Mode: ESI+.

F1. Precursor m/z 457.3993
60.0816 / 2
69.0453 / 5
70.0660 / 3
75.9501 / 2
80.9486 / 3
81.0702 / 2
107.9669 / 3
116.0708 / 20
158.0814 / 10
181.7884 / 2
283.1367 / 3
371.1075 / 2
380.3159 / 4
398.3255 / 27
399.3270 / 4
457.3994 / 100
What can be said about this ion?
Small ions: 158.0814 C7H12NO3+, 116.0708 C5H10NO2+, 81.0702 C6H9+, 69.0453 C3H5N2+. RT = 820 s

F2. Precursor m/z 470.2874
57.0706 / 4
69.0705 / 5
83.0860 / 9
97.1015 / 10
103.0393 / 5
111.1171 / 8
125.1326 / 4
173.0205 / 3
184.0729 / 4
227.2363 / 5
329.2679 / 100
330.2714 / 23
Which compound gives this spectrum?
Small ions: 111.1171 C8H15+, 103.0393 C4H7O3+, 97.1015 C7H13+, 83.0860 C6H11+, 69.0705 C5H9+. RT = 817 s

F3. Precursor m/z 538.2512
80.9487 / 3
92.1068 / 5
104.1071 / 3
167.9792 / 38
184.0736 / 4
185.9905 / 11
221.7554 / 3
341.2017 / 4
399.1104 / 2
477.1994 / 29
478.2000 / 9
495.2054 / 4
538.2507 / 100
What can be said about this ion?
Small ions: 104.1071 C5H14NO+. RT = 823 s

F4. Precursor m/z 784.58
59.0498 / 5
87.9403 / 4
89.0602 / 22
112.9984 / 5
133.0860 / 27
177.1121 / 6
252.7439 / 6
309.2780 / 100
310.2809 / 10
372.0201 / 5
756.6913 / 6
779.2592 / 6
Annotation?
Small ions: 133.0860 C6H13O3+, 89.0602 C4H9O2+, 59.0498 C3H7O+. Often a marker: 133.0860 (polyethylene glycol unit), 89.0602 (polyethylene glycol unit); isomers are possible. RT = 820 s

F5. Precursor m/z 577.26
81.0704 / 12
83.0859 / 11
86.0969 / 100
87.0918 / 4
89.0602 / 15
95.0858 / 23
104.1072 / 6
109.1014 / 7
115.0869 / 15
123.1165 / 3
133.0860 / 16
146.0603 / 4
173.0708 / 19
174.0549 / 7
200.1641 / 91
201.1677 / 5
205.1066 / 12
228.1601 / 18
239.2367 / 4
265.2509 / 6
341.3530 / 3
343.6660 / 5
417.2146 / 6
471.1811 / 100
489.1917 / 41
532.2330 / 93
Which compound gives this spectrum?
Small ions: 133.0860 C6H13O3+, 115.0869 C5H11N2O+, 95.0858 C7H11+, 89.0602 C4H9O2+, 86.0969 C5H12N+. Often a marker: 133.0860 (polyethylene glycol unit), 89.0602 (polyethylene glycol unit), 86.0969 (leucine or isoleucine immonium); isomers are possible. RT = 823 s

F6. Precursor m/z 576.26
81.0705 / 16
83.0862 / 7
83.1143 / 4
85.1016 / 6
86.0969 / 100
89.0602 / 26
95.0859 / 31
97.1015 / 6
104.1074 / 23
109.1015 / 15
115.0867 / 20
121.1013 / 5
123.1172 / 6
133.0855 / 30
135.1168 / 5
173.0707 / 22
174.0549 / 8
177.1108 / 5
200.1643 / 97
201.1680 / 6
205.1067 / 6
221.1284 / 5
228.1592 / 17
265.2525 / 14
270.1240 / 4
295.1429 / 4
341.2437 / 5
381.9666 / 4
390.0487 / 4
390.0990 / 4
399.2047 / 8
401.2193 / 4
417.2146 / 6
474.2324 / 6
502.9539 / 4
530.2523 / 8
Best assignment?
Small ions: 115.0867 C5H11N2O+, 104.1074 C5H14NO+, 95.0859 C7H11+, 89.0602 C4H9O2+, 86.0969 C5H12N+. Often a marker: 104.1074 (choline), 89.0602 (polyethylene glycol unit), 86.0969 (leucine or isoleucine immonium); isomers are possible. RT = 821 s

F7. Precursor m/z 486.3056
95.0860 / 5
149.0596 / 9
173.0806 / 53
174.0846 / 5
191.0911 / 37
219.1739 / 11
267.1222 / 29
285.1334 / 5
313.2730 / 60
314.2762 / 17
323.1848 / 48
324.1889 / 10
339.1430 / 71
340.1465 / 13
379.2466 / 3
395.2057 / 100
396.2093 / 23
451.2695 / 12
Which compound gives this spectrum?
Small ions: 95.0860 C7H11+. RT = 818 s

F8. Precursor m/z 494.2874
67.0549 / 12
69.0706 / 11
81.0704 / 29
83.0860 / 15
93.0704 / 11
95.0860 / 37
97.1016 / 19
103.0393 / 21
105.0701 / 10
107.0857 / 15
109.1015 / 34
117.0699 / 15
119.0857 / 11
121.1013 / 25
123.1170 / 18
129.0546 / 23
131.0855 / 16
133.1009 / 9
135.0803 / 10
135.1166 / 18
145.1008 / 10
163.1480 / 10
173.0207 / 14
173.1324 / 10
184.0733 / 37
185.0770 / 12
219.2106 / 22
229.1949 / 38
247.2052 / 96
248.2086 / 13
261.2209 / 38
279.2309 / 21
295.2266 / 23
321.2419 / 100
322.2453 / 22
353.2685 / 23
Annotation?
Small ions: 129.0546 C6H9O3+, 121.1013 C9H13+, 109.1015 C8H13+, 95.0860 C7H11+, 81.0704 C6H9+. RT = 822 s

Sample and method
Organism or sample type: Theonella swinhoei
MS platform: Q Exactive
Study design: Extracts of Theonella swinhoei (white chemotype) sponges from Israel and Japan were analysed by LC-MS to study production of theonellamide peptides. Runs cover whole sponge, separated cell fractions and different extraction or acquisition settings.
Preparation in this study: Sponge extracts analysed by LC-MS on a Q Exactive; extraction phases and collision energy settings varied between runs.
Material: sponge tissue
Project: Theonella swinhoei (white chemotype)
